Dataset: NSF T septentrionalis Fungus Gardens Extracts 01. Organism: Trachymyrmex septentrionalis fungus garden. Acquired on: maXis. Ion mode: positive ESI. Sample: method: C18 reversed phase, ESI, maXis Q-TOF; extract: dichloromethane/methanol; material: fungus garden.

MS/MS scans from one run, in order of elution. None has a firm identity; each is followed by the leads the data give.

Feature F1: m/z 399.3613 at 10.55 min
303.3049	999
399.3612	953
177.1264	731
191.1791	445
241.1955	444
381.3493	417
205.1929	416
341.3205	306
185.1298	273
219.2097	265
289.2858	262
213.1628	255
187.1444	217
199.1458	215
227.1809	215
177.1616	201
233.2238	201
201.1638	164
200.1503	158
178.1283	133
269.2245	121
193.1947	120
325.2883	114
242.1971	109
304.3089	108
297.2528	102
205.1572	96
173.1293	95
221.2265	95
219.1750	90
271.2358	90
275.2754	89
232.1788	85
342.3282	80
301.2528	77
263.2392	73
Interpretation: Composition C28H47O+; not identified further. This scan alone may not settle the call.
Chance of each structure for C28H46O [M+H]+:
4alpha-methylzymosterol, CC(C)=CCCC(C)C1CCC2C3=C(CCC21C)C1(C)CCC(O)C(C)C1CC3 (16%)
none of these (84%)
Peak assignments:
177.1264 C12H17O+
191.1791 C14H23+
193.1947 C14H25+
201.1638 C15H21+
213.1628 C16H21+
219.1750 C15H23O+
219.2097 C16H27+
221.2265 C16H29+
241.1955 C18H25+
301.2528 C21H33O+
303.3049 C22H39+
325.2883 C24H37+
341.3205 C25H41+
399.3612 C28H47O+ precursor

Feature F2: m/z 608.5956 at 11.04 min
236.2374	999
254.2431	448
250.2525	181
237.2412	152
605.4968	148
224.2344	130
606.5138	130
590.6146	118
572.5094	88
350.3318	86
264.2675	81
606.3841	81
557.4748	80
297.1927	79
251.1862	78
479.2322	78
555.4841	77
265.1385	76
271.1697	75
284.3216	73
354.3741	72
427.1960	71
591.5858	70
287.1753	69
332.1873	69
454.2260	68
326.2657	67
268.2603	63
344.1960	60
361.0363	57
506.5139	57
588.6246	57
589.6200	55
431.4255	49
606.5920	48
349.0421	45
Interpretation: Probably Cer 39:1;O2, C39H77NO3, as [M+H]+.
Peak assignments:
236.2374 C16H30N+
250.2525 C17H32N+
264.2675 C18H34N+
354.3741 C23H48NO+

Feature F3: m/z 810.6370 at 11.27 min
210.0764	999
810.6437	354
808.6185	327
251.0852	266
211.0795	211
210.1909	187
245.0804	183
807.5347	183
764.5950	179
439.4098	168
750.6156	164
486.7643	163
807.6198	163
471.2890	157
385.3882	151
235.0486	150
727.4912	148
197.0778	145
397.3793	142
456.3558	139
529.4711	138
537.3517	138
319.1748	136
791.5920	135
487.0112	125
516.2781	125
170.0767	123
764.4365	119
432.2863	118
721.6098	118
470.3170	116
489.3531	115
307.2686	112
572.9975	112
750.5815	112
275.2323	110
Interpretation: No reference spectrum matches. No formula scored well. Precursor loses C2H6O to 764.5950, C2H4O2 to 750.6156.

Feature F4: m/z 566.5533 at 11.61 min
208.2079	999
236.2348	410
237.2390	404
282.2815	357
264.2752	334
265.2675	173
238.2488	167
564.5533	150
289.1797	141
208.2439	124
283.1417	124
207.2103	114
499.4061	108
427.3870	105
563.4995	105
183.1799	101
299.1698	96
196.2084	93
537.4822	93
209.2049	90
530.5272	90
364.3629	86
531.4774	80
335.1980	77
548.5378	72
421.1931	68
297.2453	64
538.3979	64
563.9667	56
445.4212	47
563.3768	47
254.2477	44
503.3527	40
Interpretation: Tentative composition C36H72NO3+. This scan alone may not settle the call. Much of the strong signal is not assigned to this ion.

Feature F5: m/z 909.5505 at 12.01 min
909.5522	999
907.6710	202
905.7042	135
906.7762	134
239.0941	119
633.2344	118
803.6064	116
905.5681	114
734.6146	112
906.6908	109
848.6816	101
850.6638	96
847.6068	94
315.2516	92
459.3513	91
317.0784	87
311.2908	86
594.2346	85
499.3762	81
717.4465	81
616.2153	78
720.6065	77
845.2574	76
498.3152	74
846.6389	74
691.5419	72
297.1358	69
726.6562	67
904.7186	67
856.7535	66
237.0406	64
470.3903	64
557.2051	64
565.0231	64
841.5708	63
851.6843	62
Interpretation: Tentative composition C55H74N4NaO6+. This ion alone may not settle the call.
